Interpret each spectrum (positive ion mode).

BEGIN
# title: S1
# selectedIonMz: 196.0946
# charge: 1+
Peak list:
70.029   413 <C3H4NO+ loss of C5H11NaO2>
70.066   263 <C4H8N+ loss of C4H7NaO3>
84.081   1421 <C5H10N+ loss of C3H5NaO3>
86.097   182 <C5H12N+ loss of C3H3NaO3>
88.040   231 <C3H6NO2+ loss of C5H9NaO>
108.080   160
113.964   213
120.943   127
129.101   304
130.087   186 <C6H12NO2+ loss of C2H3NaO>
131.974   232
140.070   248 <C7H10NO2+ loss of CH5NaO>
147.114   181
149.986   138
150.055   243
150.129   131
154.086   269 <C8H12NO2+ loss of H3NaO>
168.138   187
178.105   371
178.122   258
196.095   9999 <precursor>
END
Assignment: Tentatively N-acetyl-l-leucine, CC(=O)NC(CC(C)C)C(=O)O or a related isomer (C8H15NO3, [M+Na]+). Class: Carboxylic acids and derivatives. Another ion of the same compound would help confirm this. Confidence 0.59. RT = 2.3 min

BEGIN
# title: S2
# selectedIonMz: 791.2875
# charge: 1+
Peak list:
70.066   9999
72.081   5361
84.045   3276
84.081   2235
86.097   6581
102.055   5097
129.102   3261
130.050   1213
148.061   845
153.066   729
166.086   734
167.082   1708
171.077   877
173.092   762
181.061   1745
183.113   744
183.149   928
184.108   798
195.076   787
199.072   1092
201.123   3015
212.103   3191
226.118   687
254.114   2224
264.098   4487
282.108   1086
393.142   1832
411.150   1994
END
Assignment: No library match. No formula scored well. Low-mass fragments fit 173.092 C7H13N2O3+, 171.077 C7H11N2O3+, 167.082 C8H11N2O2+, 153.066 C7H9N2O2+, 148.061 C5H10NO4+, 130.050 C5H8NO3+, 129.102 C6H13N2O+, 102.055 C4H8NO2+, 86.097 C5H12N+, 84.081 C5H10N+, 84.045 C4H6NO+, 72.081 C4H10N+, 70.066 C4H8N+. RT = 2.8 min

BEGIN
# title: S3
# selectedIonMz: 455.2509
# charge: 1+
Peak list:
56.050   403 <C3H6N+>
70.066   9999 <C4H8N+>
86.097   1124 <C5H12N+>
98.097   648 <C6H12N+>
153.102   2312 <C8H13N2O+>
169.134   2282 <C9H17N2O+>
181.097   892 <C9H13N2O2+>
197.129   1971 <C10H17N2O2+>
213.124   975 <C10H17N2O3+>
215.139   8861 <C10H19N2O3+>
298.177   1463 <C14H24N3O4+ loss of C7H11NO3>
END
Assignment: C21H35N4O7+; most likely C21H34N4O7 as [M+H]+. No structure assigned. Confidence 0.80. RT = 2.8 min

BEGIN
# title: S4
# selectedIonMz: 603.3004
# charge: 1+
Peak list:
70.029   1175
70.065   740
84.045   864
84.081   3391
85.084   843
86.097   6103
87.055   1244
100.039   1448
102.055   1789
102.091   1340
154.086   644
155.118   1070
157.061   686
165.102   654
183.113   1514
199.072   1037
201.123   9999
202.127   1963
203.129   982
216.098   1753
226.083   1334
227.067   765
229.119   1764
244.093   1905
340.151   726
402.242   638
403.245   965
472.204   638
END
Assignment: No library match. No formula scored well. Low-mass fragments fit 165.102 C9H13N2O+, 157.061 C6H9N2O3+, 155.118 C8H15N2O+, 154.086 C8H12NO2+, 102.091 C5H12NO+, 102.055 C4H8NO2+, 100.039 C4H6NO2+, 87.055 C3H7N2O+, 86.097 C5H12N+, 84.081 C5H10N+, 84.045 C4H6NO+, 70.065 C4H8N+, 70.029 C3H4NO+. RT = 3.0 min

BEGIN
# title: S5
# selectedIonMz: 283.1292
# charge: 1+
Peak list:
56.050   879 <C3H6N+>
74.060   9999 <C3H8NO+>
136.076   2491 <C8H10NO+ loss of C5H9NO4>
165.055   2668 <C9H9O3+ loss of C4H10N2O2>
182.081   5429 <C9H12NO3+ loss of C4H7NO2>
237.124   1059 <C12H17N2O3+ loss of CH2O2>
265.120   432
283.130   1170 <precursor>
END
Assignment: Likely Thr-Tyr, CC(O)C(N)C(=O)NC(Cc1ccc(O)cc1)C(=O)O or a close isomer (C13H18N2O5, [M+H]+). Class: Carboxylic acids and derivatives. Confidence 0.76. RT = 3.2 min.
Ranked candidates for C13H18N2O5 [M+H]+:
- Thr-Tyr, CC(O)C(N)C(=O)NC(Cc1ccc(O)cc1)C(=O)O 0.76
- not listed 0.24

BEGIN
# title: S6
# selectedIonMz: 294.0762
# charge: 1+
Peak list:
83.061   358
84.044   383
84.081   1058
120.081   864
166.086   483
172.039   825 <C10H6NO2+ loss of C7H6O2>
200.034   1467 <C11H6NO3+ loss of C6H6O>
204.085   275
205.069   291
221.060   716 <C15H9O2+ loss of C2H3NO2>
230.027   258
230.046   527
248.038   429
248.139   385
249.055   5395 <C16H9O3+ loss of CH3NO>
266.082   5082 <C16H12NO3+ loss of CO>
276.069   243
276.106   252
276.133   897
277.118   257
294.076   9999 <precursor>
END
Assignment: Best ion formula, uncertain: C17H12NO4+. Confidence 0.53. RT = 3.5 min.
Ranked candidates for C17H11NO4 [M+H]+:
- O=C1NC(c2ccc(O)cc2)c2c1oc1ccccc1c2=O 0.15
- O=C1NC(c2cccc(O)c2)c2c1oc1ccccc1c2=O 0.05
- not listed 0.80

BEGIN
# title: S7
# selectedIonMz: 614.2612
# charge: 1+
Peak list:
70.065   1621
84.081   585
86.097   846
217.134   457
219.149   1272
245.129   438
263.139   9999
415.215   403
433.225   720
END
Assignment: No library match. No formula scored well. Low-mass fragments fit 86.097 C5H12N+, 84.081 C5H10N+, 70.065 C4H8N+. RT = 3.6 min

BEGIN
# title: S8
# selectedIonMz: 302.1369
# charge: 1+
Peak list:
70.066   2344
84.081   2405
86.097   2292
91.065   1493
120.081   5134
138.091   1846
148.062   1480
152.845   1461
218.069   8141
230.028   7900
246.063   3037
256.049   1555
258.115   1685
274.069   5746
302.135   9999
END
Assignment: Composition C15H21NNaO4+; not identified further. Another ion of the same compound would help confirm this. RT = 3.6 min

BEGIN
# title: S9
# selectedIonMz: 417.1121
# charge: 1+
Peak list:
70.066   954 <C4H8N+>
84.045   1439 <C4H6NO+>
88.040   1094 <C3H6NO2+>
130.050   3213 <C5H8NO3+>
211.076   1150
214.032   1601 <C12H8NOS+>
215.040   767
226.087   3427 <C14H12NO2+ loss of C6H9NO4S>
227.096   556
243.048   745 <C14H11O2S+ loss of C6H10N2O4>
254.082   3491 <C15H12NO3+ loss of C5H9NO3S>
255.090   1481
271.043   7250 <C15H11O3S+ loss of C5H10N2O3>
283.108   541 <C16H15N2O3+ loss of C4H6O3S>
284.076   478
286.055   516
288.037   597
288.069   9999 <C15H14NO3S+ loss of C5H7NO3>
296.076   432
311.085   2440 <C17H15N2O2S+ loss of C3H6O4>
313.101   2944 <C17H17N2O2S+ loss of C3H4O4>
371.107   441 <C19H19N2O4S+ loss of CH2O2>
399.108   669
417.109   1766 <precursor>
END
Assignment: Best ion formula, uncertain: C20H21N2O6S+. Confidence 0.53. RT = 3.7 min

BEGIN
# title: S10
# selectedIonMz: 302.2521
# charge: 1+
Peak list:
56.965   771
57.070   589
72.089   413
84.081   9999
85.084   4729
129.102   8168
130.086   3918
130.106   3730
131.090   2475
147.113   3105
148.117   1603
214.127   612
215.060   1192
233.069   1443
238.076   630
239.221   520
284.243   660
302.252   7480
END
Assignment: C16H33N2O3+; most likely C16H32N2O3 as [M+H]+. No structure assigned. Class: Carboxylic acids and derivatives. What was isolated is the M+1 isotope of that ion. Confidence 0.90. RT = 4.2 min

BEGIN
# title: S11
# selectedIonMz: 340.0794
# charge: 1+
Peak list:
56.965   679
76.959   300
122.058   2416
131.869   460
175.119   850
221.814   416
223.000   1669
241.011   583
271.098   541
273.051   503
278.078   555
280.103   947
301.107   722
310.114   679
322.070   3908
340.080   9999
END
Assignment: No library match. Formula candidates: C11H19NO9P+ (score 0.47, explains 52%); C16H15NNaO6+ (score 0.12, explains 45%). Losses from the precursor: H2O to 322.070. RT = 4.5 min

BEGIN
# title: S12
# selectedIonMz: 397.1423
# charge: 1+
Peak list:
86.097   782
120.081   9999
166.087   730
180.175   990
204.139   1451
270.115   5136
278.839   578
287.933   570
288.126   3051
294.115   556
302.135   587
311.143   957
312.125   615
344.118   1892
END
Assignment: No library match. Formula candidates: C20H22N4O3P+ (score 0.10, explains 87%). Low-mass fragments fit 120.081 C8H10N+, 86.097 C5H12N+. RT = 4.9 min

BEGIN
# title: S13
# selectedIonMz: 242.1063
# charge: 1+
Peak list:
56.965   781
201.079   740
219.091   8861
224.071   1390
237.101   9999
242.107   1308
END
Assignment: Reads as metal adduct ion. Confidence 0.60. RT = 4.9 min

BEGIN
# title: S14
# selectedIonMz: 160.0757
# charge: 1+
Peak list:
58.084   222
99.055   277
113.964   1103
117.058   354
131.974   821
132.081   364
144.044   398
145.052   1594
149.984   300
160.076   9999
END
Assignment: C10H10NO+; most likely C10H9NO as [M+H]+. No structure assigned. RT = 5.1 min

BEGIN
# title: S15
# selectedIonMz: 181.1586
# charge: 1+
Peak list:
55.055   2685 <C4H7+ loss of C8H14O>
56.965   2517
57.034   1106 <C3H5O+ loss of C9H16>
57.070   721 <C4H9+ loss of C8H12O>
67.055   1356 <C5H7+ loss of C7H14O>
69.070   3059 <C5H9+ loss of C7H12O>
71.050   1313 <C4H7O+ loss of C8H14>
79.055   691 <C6H7+ loss of C6H14O>
81.070   3794 <C6H9+ loss of C6H12O>
83.086   5683 <C6H11+ loss of C6H10O>
85.065   918 <C5H9O+ loss of C7H12>
93.070   1861 <C7H9+ loss of C5H12O>
95.086   3525 <C7H11+ loss of C5H10O>
97.065   1105 <C6H9O+ loss of C6H12>
97.101   3322 <C7H13+ loss of C5H8O>
99.081   545 <C6H11O+ loss of C6H10>
107.086   3811 <C8H11+ loss of C4H10O>
109.101   1489 <C8H13+ loss of C4H8O>
111.081   1300 <C7H11O+ loss of C5H10>
116.972   5165
121.101   3735 <C9H13+ loss of C3H8O>
123.117   1012 <C9H15+ loss of C3H6O>
125.096   1239 <C8H13O+ loss of C4H8>
135.080   801
135.116   1377 <C10H15+ loss of C2H6O>
139.988   1859
163.148   7948 <C12H19+ loss of H2O>
181.159   9999 <precursor>
END
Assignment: Likely 5-Dodecanolide, CCCCCCCC1CCCC(=O)O1 or a close isomer (C12H22O2, [M+H-H2O]+). Confidence 0.72. RT = 5.5 min

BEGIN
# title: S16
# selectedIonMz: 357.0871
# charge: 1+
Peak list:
311.082   9999 <C20H11N2O2+ loss of CH2O2>
329.092   9926 <C20H13N2O3+ loss of CO>
357.087   9013 <precursor>
END
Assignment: Best ion formula, uncertain: C21H13N2O4+. Confidence 0.73. RT = 5.6 min

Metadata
Study organism: Bacteria
MS platform: Q Exactive
Sample: strain: JB182
Data set: Cheese culture extracts 20190516
Keywords: cheese, bacteria, siderophore
